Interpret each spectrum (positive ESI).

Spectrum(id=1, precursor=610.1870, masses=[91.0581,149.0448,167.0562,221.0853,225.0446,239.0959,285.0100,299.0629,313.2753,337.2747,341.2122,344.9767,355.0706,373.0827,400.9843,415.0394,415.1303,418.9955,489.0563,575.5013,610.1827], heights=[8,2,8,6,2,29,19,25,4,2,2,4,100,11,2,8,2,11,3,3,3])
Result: Reads as siloxane background ion. Confidence 0.95. Retention time: 12.7 min. CE 25.

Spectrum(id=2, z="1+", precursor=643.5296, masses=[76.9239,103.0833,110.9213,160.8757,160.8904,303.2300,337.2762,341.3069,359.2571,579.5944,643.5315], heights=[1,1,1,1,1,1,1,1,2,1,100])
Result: Composition C39H72NaO5+; not identified further. This scan alone may not settle the call. Retention time: 12.8 min. CE 25.

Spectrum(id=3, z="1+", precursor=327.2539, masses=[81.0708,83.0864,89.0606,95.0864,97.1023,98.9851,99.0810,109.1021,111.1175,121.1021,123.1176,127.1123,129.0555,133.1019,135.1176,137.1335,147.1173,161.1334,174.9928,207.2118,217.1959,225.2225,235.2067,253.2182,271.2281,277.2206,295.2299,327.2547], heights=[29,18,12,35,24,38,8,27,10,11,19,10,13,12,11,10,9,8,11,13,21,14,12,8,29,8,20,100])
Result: Composition C19H35O4+; not identified further. This scan alone may not settle the call. Confidence 0.95. Retention time: 12.8 min. CE 25.
Peak formulas, by exact mass: 81.0708 = C6H9+; 83.0864 = C6H11+; 95.0864 = C7H11+; 97.1023 = C7H13+; 99.0810 = C6H11O+; 109.1021 = C8H13+; 111.1175 = C8H15+; 121.1021 = C9H13+; 123.1176 = C9H15+; 127.1123 = C8H15O+; 129.0555 = C6H9O3+ loss of C13H26O; 133.1019 = C10H13+ loss of C9H22O4; 135.1176 = C10H15+ loss of C9H20O4; 137.1335 = C10H17+ loss of C9H18O4; 147.1173 = C11H15+ loss of C8H20O4; 161.1334 = C12H17+ loss of C7H18O4; 207.2118 = C15H27+ loss of C4H8O4; 217.1959 = C16H25+ loss of C3H10O4; 225.2225 = C15H29O+ loss of C4H6O3; 235.2067 = C16H27O+ loss of C3H8O3; 253.2182 = C16H29O2+ loss of C3H6O2; 271.2281 = C16H31O3+ loss of C3H4O; 295.2299 = C18H31O3+ loss of CH4O; 327.2547 = precursor

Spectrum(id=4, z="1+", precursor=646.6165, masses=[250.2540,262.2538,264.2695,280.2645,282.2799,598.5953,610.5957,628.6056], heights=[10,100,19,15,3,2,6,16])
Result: Composition C42H80NO3+; not identified further. Retention time: 12.8 min. CE 25.

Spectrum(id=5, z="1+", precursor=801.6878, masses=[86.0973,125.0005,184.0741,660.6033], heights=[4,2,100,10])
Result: Likely the lipid SM 41:1;O2 (C46H93N2O6P, [M+H]+). Confidence 0.82. Retention time: 12.8 min. CE 25.
Peak formulas, by exact mass: 184.0741 = C5H15NO4P+

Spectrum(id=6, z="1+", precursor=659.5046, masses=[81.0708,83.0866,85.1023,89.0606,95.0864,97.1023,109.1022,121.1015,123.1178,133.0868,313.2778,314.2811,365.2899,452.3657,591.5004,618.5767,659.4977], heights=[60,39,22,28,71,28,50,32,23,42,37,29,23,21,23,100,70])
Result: Best ion formula, uncertain: C37H72O7P+. This scan alone may not settle the call. Confidence 0.70. Retention time: 12.8 min. CE 25.
Peak formulas, by exact mass: 81.0708 = C6H9+; 83.0866 = C6H11+; 85.1023 = C6H13+; 95.0864 = C7H11+; 97.1023 = C7H13+; 109.1022 = C8H13+; 121.1015 = C9H13+; 123.1178 = C9H15+

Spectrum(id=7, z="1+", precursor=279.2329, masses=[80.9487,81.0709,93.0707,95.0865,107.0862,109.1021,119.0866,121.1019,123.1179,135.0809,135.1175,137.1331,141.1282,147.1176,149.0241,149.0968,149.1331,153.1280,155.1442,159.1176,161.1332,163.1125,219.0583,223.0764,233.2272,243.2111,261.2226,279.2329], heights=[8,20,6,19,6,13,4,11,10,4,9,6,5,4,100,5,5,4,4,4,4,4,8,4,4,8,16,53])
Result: Composition C18H31O2+; not identified further. The spectrum may be mixed. Retention time: 12.8 min. CE 25.

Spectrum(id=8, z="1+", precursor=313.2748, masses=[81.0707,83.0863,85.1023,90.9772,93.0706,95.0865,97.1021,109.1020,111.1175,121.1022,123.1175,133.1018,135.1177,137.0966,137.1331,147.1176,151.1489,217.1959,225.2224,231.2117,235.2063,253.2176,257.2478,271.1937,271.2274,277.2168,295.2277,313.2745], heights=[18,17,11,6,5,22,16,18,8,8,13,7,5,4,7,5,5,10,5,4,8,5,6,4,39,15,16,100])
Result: Composition C19H37O3+; not identified further. May be an in-source fragment. Confidence 0.99. Retention time: 12.8 min. CE 25.
Peak formulas, by exact mass: 81.0707 = C6H9+; 83.0863 = C6H11+; 85.1023 = C6H13+; 93.0706 = C7H9+; 95.0865 = C7H11+; 97.1021 = C7H13+; 109.1020 = C8H13+; 111.1175 = C8H15+; 121.1022 = C9H13+ loss of C10H24O3; 123.1175 = C9H15+ loss of C10H22O3; 133.1018 = C10H13+ loss of C9H24O3; 135.1177 = C10H15+ loss of C9H22O3; 137.0966 = C9H13O+ loss of C10H24O2; 137.1331 = C10H17+ loss of C9H20O3; 147.1176 = C11H15+ loss of C8H22O3; 151.1489 = C11H19+ loss of C8H18O3; 217.1959 = C16H25+ loss of C3H12O3; 225.2224 = C15H29O+ loss of C4H8O2; 231.2117 = C17H27+ loss of C2H10O3; 253.2176 = C16H29O2+ loss of C3H8O; 313.2745 = precursor

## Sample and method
MS platform: Thermo Q Exactive Plus Orbitrap
Study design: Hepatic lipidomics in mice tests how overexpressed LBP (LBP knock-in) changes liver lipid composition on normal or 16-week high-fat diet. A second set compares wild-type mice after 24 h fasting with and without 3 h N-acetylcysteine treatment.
Method: positive mode, reversed phase C18
Run type: pooled QC
This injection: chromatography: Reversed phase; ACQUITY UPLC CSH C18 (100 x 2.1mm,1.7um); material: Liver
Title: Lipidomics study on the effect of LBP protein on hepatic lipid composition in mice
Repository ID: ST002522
